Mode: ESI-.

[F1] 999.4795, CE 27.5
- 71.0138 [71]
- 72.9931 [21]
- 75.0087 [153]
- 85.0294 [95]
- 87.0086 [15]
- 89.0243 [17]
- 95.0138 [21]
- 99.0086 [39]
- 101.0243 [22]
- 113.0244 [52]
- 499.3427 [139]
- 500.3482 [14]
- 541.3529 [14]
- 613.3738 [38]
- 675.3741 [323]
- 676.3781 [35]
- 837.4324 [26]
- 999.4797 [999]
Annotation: C49H75O21-; most likely C49H76O21 as [M-H]-. No structure assigned. Confidence 0.73.
Peaks: m/z 71.0138 C3H3O2- | m/z 72.9931 C2HO3- | m/z 75.0087 C2H3O3- | m/z 85.0294 C4H5O2- | m/z 87.0086 C3H3O3- | m/z 89.0243 C3H5O3- | m/z 95.0138 C5H3O2- | m/z 99.0086 C4H3O3- | m/z 101.0243 C4H5O3- | m/z 113.0244 C5H5O3- | m/z 499.3427 C31H47O5- | m/z 675.3741 C37H55O11- | m/z 999.4797 precursor
Ranked candidates for C49H76O21 [M-H]-: COC(=O)C1(C)CCC2(C(=O)OC3OC(CO)C(O)C(O)C3O)CCC3(C)C(=CCC4C5(C)CCC(OC6OC(C(=O)O)C(O)C(OC7OC(C)C(O)C(O)C7O)C6O)C(C)(CO)C5CCC43C)C2C1: 10% | other: 90%

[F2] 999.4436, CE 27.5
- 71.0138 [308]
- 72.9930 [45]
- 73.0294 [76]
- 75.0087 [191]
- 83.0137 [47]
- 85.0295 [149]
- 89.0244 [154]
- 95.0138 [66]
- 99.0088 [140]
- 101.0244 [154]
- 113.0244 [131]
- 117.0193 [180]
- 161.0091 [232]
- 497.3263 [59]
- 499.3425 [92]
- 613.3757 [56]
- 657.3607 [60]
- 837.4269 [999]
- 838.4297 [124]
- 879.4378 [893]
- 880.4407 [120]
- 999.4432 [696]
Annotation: Ion formula probably C48H71O22-. Confidence 0.84.
Peaks: m/z 71.0138 C3H3O2- | m/z 72.9930 C2HO3- | m/z 73.0294 C3H5O2- | m/z 75.0087 C2H3O3- | m/z 83.0137 C4H3O2- | m/z 85.0295 C4H5O2- | m/z 89.0244 C3H5O3- | m/z 95.0138 C5H3O2- | m/z 99.0088 C4H3O3- | m/z 101.0244 C4H5O3- | m/z 113.0244 C5H5O3- | m/z 117.0193 C4H5O4- | m/z 161.0091 C5H5O6- | m/z 499.3425 C31H47O5- | m/z 613.3757 C36H53O8- | m/z 837.4269 C43H65O16- | m/z 879.4378 C45H67O17- | m/z 999.4432 precursor

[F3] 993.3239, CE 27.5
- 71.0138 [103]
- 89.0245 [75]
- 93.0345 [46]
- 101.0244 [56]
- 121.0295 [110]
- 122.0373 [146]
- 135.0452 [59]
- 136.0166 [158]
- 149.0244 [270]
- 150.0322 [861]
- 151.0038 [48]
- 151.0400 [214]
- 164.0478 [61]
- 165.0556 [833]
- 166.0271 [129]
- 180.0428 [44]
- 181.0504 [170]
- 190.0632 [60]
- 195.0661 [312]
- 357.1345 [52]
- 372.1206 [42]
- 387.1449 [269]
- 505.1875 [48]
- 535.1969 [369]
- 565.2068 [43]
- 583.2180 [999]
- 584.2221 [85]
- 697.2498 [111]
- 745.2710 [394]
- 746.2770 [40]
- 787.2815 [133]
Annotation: Fragments with one fitting formula: 151.0400 C8H7O3-, 149.0244 C8H5O3-, 101.0244 C4H5O3-, 89.0245 C3H5O3-, 71.0138 C3H3O2-. No confident formula. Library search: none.

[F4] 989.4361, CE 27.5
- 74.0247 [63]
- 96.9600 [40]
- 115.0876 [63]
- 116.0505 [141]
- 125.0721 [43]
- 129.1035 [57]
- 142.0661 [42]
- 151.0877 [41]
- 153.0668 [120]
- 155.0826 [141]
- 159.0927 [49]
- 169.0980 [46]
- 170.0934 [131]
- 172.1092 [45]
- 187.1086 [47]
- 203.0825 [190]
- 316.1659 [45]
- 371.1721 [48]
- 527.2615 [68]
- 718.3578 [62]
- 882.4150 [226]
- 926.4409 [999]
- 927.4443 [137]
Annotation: Fragments with one fitting formula: 170.0934 C7H12N3O2-, 155.0826 C7H11N2O2-, 153.0668 C7H9N2O2-, 129.1035 C6H13N2O-, 116.0505 C8H6N-, 115.0876 C5H11N2O-, 74.0247 C2H4NO2-. No confident formula. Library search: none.

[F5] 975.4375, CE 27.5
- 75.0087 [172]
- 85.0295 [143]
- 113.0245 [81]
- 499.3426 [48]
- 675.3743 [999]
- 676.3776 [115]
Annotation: Fragments with one fitting formula: 113.0245 C5H5O3-, 85.0295 C4H5O2-, 75.0087 C2H3O3-. No confident formula. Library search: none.

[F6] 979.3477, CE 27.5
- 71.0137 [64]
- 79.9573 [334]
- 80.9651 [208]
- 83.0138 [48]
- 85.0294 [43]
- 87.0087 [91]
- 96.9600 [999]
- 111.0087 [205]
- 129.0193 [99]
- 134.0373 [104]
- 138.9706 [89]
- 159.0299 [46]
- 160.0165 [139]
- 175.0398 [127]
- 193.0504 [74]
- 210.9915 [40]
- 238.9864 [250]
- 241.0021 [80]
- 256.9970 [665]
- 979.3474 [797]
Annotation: Fragments with one fitting formula: 111.0087 C5H3O3-, 87.0087 C3H3O3-, 71.0137 C3H3O2-. No confident formula. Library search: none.

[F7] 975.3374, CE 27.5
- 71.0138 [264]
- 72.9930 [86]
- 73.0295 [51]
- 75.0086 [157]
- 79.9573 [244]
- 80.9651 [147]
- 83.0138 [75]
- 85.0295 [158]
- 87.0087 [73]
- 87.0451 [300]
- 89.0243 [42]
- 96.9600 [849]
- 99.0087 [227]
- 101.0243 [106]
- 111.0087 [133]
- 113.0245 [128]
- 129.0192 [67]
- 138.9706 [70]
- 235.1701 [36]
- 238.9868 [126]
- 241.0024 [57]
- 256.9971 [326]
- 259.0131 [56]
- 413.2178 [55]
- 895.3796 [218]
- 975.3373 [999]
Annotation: Fragments with one fitting formula: 113.0245 C5H5O3-, 111.0087 C5H3O3-, 101.0243 C4H5O3-, 99.0087 C4H3O3-, 87.0451 C4H7O2-, 87.0087 C3H3O3-, 85.0295 C4H5O2-, 83.0138 C4H3O2-, 75.0086 C2H3O3-, 73.0295 C3H5O2-, 72.9930 C2HO3-, 71.0138 C3H3O2-. No confident formula. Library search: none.

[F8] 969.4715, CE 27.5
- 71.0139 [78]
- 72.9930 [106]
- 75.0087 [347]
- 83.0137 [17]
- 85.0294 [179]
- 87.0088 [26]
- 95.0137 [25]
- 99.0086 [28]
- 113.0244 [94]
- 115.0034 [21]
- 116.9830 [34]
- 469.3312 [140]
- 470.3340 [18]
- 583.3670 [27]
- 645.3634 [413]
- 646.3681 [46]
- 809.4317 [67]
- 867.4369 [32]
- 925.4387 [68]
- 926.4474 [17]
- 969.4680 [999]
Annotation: C48H73O20-; most likely C48H74O20 as [M-H]-. No structure assigned. Confidence 0.91.
Peaks: m/z 71.0139 C3H3O2- | m/z 72.9930 C2HO3- | m/z 75.0087 C2H3O3- | m/z 83.0137 C4H3O2- | m/z 85.0294 C4H5O2- | m/z 87.0088 C3H3O3- | m/z 95.0137 C5H3O2- | m/z 99.0086 C4H3O3- | m/z 113.0244 C5H5O3- | m/z 115.0034 C4H3O4- | m/z 116.9830 C3HO5- | m/z 583.3670 C35H51O7- | m/z 969.4680 precursor
Ranked candidates for C48H74O20 [M-H]-: CC1(C)CCC2(C(=O)OC3OC(CO)C(OC4OC(CO)C(O)C(O)C4O)C(O)C3O)CCC3(C)C(=CCC4C5(C)CCC(OC6OC(C(=O)O)C(O)C(O)C6O)C(C)(C=O)C5CCC43C)C2C1 (in silico): 6% | CC1(C)CCC2(C(=O)OC3OC(COC4OC(CO)C(O)C(O)C4O)C(O)C(O)C3O)CCC3(C)C(=CCC4C5(C)CCC(OC6OC(C(=O)O)C(O)C(O)C6O)C(C)(C=O)C5CCC43C)C2C1 (in silico): 3% | CC1(C)CCC2(C(=O)OC3OC(CO)C(O)C(O)C3O)CCC3(C)C(=CC(=O)C4C5(C)CCC(OC6OC(C(=O)O)C(O)C(O)C6OC6OC(CO)C(O)C(O)C6O)C(C)(C)C5CCC43C)C2C1: 3% | other: 88%

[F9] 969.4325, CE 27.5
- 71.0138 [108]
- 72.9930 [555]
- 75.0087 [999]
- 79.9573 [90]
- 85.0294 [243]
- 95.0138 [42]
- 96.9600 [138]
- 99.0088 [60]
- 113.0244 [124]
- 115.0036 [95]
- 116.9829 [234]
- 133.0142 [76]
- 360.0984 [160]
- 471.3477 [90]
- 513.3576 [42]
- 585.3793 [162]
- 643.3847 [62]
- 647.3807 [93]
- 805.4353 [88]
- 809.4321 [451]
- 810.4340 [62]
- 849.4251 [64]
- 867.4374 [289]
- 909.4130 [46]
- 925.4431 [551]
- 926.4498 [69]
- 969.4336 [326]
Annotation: C47H69O21-; most likely C47H70O21 as [M-H]-. No structure assigned. Confidence 0.88.
Peaks: m/z 71.0138 C3H3O2- | m/z 72.9930 C2HO3- | m/z 75.0087 C2H3O3- | m/z 85.0294 C4H5O2- | m/z 95.0138 C5H3O2- | m/z 99.0088 C4H3O3- | m/z 113.0244 C5H5O3- | m/z 115.0036 C4H3O4- | m/z 116.9829 C3HO5- | m/z 133.0142 C4H5O5- | m/z 471.3477 C30H47O4- | m/z 585.3793 C35H53O7- | m/z 643.3847 C37H55O9- | m/z 647.3807 C36H55O10- | m/z 809.4321 C42H65O15- | m/z 867.4374 C44H67O17- | m/z 909.4130 C45H65O19- (loss of C2H4O2) | m/z 925.4431 C46H69O19- (loss of CO2) | m/z 969.4336 precursor

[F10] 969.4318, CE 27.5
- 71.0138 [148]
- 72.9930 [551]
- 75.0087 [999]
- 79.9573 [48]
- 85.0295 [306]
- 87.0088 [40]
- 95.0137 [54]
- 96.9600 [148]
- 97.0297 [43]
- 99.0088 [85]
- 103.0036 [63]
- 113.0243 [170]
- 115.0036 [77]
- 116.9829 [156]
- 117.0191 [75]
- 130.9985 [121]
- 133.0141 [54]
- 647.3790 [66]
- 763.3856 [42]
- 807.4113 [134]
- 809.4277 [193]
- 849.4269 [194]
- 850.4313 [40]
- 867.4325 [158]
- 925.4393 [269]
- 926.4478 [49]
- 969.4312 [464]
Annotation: C47H69O21-; most likely C47H70O21 as [M-H]-. No structure assigned. Confidence 0.90.
Peaks: m/z 71.0138 C3H3O2- | m/z 72.9930 C2HO3- | m/z 75.0087 C2H3O3- | m/z 85.0295 C4H5O2- | m/z 87.0088 C3H3O3- | m/z 95.0137 C5H3O2- | m/z 97.0297 C5H5O2- | m/z 99.0088 C4H3O3- | m/z 103.0036 C3H3O4- | m/z 113.0243 C5H5O3- | m/z 115.0036 C4H3O4- | m/z 116.9829 C3HO5- | m/z 117.0191 C4H5O4- | m/z 130.9985 C4H3O5- | m/z 133.0141 C4H5O5- | m/z 849.4269 C44H65O16- | m/z 969.4312 precursor

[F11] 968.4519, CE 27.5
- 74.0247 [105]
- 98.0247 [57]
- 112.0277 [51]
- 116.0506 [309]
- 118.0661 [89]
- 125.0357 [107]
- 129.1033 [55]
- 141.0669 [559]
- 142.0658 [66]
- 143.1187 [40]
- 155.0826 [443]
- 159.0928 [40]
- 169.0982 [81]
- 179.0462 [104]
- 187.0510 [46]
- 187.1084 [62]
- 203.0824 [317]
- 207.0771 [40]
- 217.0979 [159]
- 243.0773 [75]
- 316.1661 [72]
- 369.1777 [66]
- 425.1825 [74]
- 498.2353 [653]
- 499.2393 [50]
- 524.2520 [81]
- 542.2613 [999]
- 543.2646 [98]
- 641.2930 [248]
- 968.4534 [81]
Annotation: Fragments with one fitting formula: 169.0982 C8H13N2O2-, 155.0826 C7H11N2O2-, 141.0669 C6H9N2O2-, 129.1033 C6H13N2O-, 125.0357 C5H5N2O2-, 118.0661 C8H8N-, 116.0506 C8H6N-, 98.0247 C4H4NO2-, 74.0247 C2H4NO2-. No confident formula. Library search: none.

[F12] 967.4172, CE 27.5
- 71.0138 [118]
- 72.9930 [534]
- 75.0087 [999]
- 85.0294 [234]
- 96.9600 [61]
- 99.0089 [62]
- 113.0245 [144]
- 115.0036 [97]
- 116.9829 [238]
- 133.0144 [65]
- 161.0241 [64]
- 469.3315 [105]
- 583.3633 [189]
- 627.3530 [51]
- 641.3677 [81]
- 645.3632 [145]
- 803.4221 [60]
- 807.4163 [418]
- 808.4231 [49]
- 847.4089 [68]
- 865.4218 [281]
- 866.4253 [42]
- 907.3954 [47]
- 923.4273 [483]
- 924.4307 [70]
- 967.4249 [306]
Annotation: Ion formula probably C47H67O21-. Confidence 0.80.
Peaks: m/z 71.0138 C3H3O2- | m/z 72.9930 C2HO3- | m/z 75.0087 C2H3O3- | m/z 85.0294 C4H5O2- | m/z 99.0089 C4H3O3- | m/z 113.0245 C5H5O3- | m/z 115.0036 C4H3O4- | m/z 116.9829 C3HO5- | m/z 133.0144 C4H5O5- | m/z 161.0241 C9H5O3- | m/z 583.3633 C35H51O7- | m/z 803.4221 C43H63O14- | m/z 807.4163 C42H63O15- | m/z 865.4218 C44H65O17- | m/z 923.4273 C46H67O19- (loss of CO2) | m/z 967.4249 precursor
Ranked candidates for C47H68O21 [M-H]-: Basellasaponin B, CC1(C)CCC2(C(=O)OC3OC(CO)C(O)C(O)C3O)CCC3(C)C(=CCC4C5(C)CCC(OC6OC(C(=O)O)C7OC(O)(C(=O)O)C(OCC(=O)O)OC7C6O)C(C)(C=O)C5CCC43C)C2C1: 10% | other: 90%

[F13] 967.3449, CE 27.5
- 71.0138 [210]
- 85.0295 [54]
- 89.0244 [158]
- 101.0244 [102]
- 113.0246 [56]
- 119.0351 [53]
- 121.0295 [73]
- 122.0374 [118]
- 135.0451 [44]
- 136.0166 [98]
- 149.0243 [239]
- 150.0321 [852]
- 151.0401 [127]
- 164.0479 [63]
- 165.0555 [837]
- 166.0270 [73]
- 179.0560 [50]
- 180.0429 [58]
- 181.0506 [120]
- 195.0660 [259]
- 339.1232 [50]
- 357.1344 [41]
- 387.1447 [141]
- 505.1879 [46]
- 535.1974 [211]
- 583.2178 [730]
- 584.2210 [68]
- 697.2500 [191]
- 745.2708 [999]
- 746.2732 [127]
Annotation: Fragments with one fitting formula: 149.0243 C8H5O3-, 119.0351 C4H7O4-, 113.0246 C5H5O3-, 101.0244 C4H5O3-, 89.0244 C3H5O3-, 85.0295 C4H5O2-, 71.0138 C3H3O2-. No confident formula. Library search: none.

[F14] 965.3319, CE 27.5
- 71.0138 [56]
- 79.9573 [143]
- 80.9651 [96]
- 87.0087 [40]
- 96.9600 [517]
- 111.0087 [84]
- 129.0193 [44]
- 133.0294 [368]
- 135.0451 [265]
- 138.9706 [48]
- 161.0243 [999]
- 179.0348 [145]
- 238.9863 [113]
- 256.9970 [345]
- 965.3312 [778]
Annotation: Fragments with one fitting formula: 111.0087 C5H3O3-, 71.0138 C3H3O2-. No confident formula. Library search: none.

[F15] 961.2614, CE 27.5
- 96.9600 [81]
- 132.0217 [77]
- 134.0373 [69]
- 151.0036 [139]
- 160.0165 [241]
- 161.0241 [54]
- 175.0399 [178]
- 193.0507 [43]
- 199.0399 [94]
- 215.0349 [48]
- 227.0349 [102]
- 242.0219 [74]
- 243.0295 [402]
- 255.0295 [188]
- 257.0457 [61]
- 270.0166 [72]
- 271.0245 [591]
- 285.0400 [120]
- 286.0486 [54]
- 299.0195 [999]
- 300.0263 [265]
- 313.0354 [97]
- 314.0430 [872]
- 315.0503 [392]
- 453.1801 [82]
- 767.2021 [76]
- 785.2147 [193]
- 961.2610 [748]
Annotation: Tentatively COc1cc(C=CC(=O)OCC2OC(OC3C(Oc4c(-c5ccc(O)c(OC)c5)oc5cc(O)cc(O)c5c4=O)OC(COC4OC(C)C(O)C(O)C4O)C(O)C3O)C(O)C(O)C2O)ccc1O or a related isomer (C44H50O24, [M-H]-). Likely class: Flavonoids. Confidence 0.52.
Peaks: m/z 161.0241 C9H5O3- | m/z 175.0399 C10H7O3- | m/z 193.0507 C10H9O4- | m/z 199.0399 C12H7O3- | m/z 215.0349 C12H7O4- | m/z 227.0349 C13H7O4- | m/z 243.0295 C13H7O5- | m/z 257.0457 C14H9O5- | m/z 313.0354 C16H9O7- | m/z 314.0430 C16H10O7-• | m/z 767.2021 C41H35O15- | m/z 785.2147 C34H41O21- | m/z 961.2610 precursor
Ranked candidates for C44H50O24 [M-H]-: COc1cc(C=CC(=O)OCC2OC(OC3C(Oc4c(-c5ccc(O)c(OC)c5)oc5cc(O)cc(O)c5c4=O)OC(COC4OC(C)C(O)C(O)C4O)C(O)C3O)C(O)C(O)C2O)ccc1O: 16% | COc1cc(-c2oc3cc(O)cc(O)c3c(=O)c2OC2OC(COC(=O)C=Cc3ccc(OC4OC(CO)C(O)C(O)C4O)c(OC)c3)C(O)C(O)C2OC2OC(C)C(O)C(O)C2O)ccc1O (in silico): 3% | other: 81%

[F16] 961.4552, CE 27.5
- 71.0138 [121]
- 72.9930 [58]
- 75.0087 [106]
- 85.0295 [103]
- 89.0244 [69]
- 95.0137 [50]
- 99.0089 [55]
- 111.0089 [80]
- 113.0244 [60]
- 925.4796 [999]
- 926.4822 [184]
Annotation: C47H74ClO18-; most likely C47H74O18 as [M+Cl]-. No structure assigned. Confidence 0.77.
Peaks: m/z 71.0138 C3H3O2- | m/z 72.9930 C2HO3- | m/z 75.0087 C2H3O3- | m/z 85.0295 C4H5O2- | m/z 89.0244 C3H5O3- | m/z 95.0137 C5H3O2- | m/z 99.0089 C4H3O3- | m/z 111.0089 C5H3O3- | m/z 113.0244 C5H5O3- | m/z 925.4796 C47H73O18- (loss of HCl)
Ranked candidates for C47H74O18 [M+Cl]-: Kudinoside A, CC1OC(OC2C(OC3CCC4(C)C(CCC5(C)C4CC(O)C4=C6C7(CCC(C)(OC7=O)C6(C)O)CCC45C)C3(C)C)OCC(O)C2OC2OC(CO)C(O)C(O)C2O)C(O)C(O)C1O: 10% | other: 90%

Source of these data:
Organism listed for the study: Bassia scoparia
Instrument: Q Exactive
Dataset: Reference metabolome of Bassia scoparia, several tissues, redundant spectra removed
